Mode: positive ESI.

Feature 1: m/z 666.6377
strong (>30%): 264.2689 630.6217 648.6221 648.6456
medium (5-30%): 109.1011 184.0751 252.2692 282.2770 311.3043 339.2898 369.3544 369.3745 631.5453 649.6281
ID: The ion is C42H84NO4+. A better scan would help confirm this. RT = 522 s

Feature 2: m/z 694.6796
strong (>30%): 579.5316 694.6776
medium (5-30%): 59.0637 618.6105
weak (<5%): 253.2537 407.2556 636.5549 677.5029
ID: Reads as inorganic or metal-containing ion. RT = 523 s

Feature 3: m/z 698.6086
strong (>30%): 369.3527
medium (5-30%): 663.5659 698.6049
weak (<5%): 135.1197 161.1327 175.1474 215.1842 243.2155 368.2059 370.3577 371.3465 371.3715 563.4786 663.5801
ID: Ion C45H80NO4+, likely [M+NH4]+ of C45H76O4; structure open. A better scan would help confirm this. RT = 524 s.
Annotated peaks: 161.1327: C12H17+; 369.3527: C27H45+; 698.6049: precursor

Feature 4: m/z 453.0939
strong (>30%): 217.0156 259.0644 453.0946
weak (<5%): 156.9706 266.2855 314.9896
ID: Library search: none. Formula candidates: C17H22N2NaO9S+, score 0.10. RT = 529 s

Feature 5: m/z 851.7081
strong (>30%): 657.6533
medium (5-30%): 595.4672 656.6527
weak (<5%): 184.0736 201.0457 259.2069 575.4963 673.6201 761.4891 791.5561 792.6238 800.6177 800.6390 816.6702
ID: Tentative composition C53H96NaO6+. RT = 533 s.
Annotated peaks: 595.4672: C37H64NaO4+

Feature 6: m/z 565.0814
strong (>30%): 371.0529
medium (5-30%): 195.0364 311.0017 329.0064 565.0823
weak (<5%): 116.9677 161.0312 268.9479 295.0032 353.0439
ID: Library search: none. Formula candidates: C27H22N2O8PS+, score 0.10. RT = 534 s

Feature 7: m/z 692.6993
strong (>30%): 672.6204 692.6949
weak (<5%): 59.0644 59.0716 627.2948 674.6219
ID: Reads as inorganic or metal-containing ion. A better scan would help confirm this. RT = 535 s

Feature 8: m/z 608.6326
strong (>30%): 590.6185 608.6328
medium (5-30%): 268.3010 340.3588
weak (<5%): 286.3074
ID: Ion C40H82NO2+, likely [M+H]+ of C40H81NO2; structure open. RT = 537 s

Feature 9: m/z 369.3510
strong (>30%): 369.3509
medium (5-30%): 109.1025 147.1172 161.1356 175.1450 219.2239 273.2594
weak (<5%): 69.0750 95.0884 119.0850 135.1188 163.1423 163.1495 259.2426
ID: The ion is C27H45+. RT = 539 s

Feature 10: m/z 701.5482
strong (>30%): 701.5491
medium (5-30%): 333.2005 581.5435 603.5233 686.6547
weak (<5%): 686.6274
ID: The ion is C45H74NaO4+. Another ion of the same compound would help confirm this. RT = 542 s

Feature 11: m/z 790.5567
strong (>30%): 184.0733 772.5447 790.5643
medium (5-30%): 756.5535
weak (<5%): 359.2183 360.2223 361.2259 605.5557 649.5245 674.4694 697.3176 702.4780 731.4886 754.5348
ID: Tentative composition C42H81NO10P+. RT = 545 s.
Annotated peaks: 184.0733: C5H15NO4P+; 359.2183: C15H36O7P+; 731.4886: C39H72O10P+ (loss of C3H9N); 754.5348: C42H77NO8P+ (loss of 2 H2O); 772.5447: C42H79NO9P+ (loss of H2O); 790.5643: precursor

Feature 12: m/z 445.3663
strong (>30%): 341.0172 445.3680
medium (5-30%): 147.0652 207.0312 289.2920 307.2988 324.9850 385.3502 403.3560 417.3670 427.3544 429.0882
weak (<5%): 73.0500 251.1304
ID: Reads as siloxane background ion. RT = 547 s

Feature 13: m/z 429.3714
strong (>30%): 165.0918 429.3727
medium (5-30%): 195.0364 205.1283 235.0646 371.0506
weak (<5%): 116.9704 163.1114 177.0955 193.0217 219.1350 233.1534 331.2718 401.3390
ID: The ion is C29H49O2+. A better scan would help confirm this. RT = 549 s

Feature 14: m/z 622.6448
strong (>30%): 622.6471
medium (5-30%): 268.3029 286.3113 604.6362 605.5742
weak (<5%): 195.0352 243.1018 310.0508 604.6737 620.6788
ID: Tentative composition C41H84NO2+. A better scan would help confirm this. RT = 549 s

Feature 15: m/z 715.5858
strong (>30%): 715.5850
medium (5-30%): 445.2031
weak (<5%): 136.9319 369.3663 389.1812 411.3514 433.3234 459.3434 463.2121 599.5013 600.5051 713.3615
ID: Tentative composition C43H80NaO6+. Another ion of the same compound would help confirm this. RT = 552 s

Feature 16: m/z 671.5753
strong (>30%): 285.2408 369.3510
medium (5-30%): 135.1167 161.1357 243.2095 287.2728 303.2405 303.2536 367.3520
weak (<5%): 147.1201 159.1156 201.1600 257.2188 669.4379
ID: A weak lead: CE 20:5, C47H74O2, [M+H]+. A better scan would help confirm this. RT = 554 s.
Annotated peaks: 135.1167: C10H15+; 243.2095: C18H27+; 287.2728: C21H35+; 369.3510: C27H45+

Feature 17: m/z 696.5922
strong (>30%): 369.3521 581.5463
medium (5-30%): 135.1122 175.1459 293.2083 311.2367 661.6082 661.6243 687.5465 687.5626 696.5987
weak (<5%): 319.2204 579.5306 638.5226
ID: Reads as inorganic or metal-containing ion. RT = 557 s

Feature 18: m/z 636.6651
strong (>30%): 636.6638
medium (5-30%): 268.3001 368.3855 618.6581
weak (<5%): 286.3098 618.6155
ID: [M+H]+ of C42H85NO2; a weak lead is N-[(2S,3R)-3-hydroxyoctadecan-2-yl]tetracosanamide, CCCCCCCCCCCCCCCCCCCCCCCC(=O)NC(C)C(O)CCCCCCCCCCCCCCC or something close to it. RT = 559 s.
Annotated peaks: 268.3001: C18H38N+; 286.3098: C18H40NO+; 618.6581: C42H84NO+ (loss of H2O); 636.6638: precursor
Possible structures for C42H85NO2 [M+H]+ (probability): N-[(2S,3R)-3-hydroxyoctadecan-2-yl]tetracosanamide, CCCCCCCCCCCCCCCCCCCCCCCC(=O)NC(C)C(O)CCCCCCCCCCCCCCC (53%); N-(1-hydroxyoctadecan-2-yl)tetracosanamide, CCCCCCCCCCCCCCCCCCCCCCCC(=O)NC(CO)CCCCCCCCCCCCCCCC (5%); not listed (42%)

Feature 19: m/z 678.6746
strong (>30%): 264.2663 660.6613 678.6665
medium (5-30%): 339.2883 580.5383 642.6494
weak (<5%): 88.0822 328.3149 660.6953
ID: Ion C44H88NO3+, likely [M+H]+ of C44H87NO3; structure open. Likely class: Sphingolipids. RT = 560 s.
Annotated peaks: 339.2883: C21H39O3+; 660.6613: C44H86NO2+ (loss of H2O)

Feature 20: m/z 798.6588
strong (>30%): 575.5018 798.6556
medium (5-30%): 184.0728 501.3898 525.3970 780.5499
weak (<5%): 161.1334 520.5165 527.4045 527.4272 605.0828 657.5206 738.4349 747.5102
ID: Tentative composition C50H88NO6+. RT = 562 s.
Annotated peaks: 161.1334: C12H17+; 184.0728: C9H12O4+•; 525.3970: C34H53O4+; 575.5018: C37H67O4+; 798.6556: precursor

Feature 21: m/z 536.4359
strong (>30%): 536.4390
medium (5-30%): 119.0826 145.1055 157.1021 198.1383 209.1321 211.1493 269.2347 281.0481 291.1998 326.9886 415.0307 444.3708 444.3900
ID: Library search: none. Formula: undetermined. By mass alone: 157.1021 C12H13+. RT = 564 s

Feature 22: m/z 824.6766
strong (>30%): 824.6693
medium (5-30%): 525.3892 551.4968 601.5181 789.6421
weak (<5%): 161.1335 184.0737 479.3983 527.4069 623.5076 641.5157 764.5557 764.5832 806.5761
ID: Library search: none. Formula: undetermined. Mass differences fit H2O + NH3 to 789.6421. By mass alone: 161.1335 C12H17+. RT = 566 s

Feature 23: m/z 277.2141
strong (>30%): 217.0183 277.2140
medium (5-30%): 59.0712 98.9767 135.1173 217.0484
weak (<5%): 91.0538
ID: Tentative composition C18H29O2+. Much of the strong signal is not assigned to this ion. RT = 567 s

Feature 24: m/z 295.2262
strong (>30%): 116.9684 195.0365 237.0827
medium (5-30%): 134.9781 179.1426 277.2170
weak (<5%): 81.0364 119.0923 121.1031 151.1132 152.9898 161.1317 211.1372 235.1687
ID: Tentative composition C18H31O3+. The call may need more than this one scan. Much of the strong signal is not assigned to this ion. RT = 567 s

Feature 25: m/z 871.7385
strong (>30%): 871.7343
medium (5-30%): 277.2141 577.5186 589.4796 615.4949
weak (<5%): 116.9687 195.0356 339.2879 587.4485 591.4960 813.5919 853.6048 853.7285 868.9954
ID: Tentative composition C55H99O7+. RT = 569 s.
Annotated peaks: 339.2879: C21H39O3+; 577.5186: C37H69O4+; 589.4796: C37H65O5+; 591.4960: C37H67O5+; 615.4949: C39H67O5+; 871.7343: precursor

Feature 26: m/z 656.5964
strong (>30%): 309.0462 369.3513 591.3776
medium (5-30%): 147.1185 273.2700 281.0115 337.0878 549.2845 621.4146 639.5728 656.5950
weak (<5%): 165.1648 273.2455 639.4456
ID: Ion C43H78NO3+, likely [M+NH4]+ of C43H74O3; structure open. RT = 569 s.
Annotated peaks: 369.3513: C27H45+; 639.5728: C43H75O3+ (loss of NH3); 656.5950: precursor

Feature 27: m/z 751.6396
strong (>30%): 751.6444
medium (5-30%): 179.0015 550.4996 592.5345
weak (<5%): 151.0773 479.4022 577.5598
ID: Tentative composition C53H83O2+. Another ion of the same compound would help confirm this. RT = 572 s

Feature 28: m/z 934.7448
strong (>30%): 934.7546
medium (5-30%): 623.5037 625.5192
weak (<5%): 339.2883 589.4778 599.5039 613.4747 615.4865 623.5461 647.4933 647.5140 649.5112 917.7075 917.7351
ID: Ion C59H100NO7+, likely [M+NH4]+ of C59H96O7; structure open. RT = 574 s.
Annotated peaks: 339.2883: C21H39O3+; 599.5039: C39H67O4+; 615.4865: C38H65NO5+•; 623.5037: C41H67O4+; 625.5192: C41H69O4+; 647.4933: C42H65NO4+•; 934.7546: precursor

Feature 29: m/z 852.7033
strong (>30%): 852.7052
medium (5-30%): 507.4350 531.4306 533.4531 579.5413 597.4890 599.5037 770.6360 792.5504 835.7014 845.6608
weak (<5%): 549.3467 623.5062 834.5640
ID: Tentative composition C54H94NO6+. RT = 575 s

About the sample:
Organism: Homo sapiens
Material: plasma
Method: QTOF positive mode
Project: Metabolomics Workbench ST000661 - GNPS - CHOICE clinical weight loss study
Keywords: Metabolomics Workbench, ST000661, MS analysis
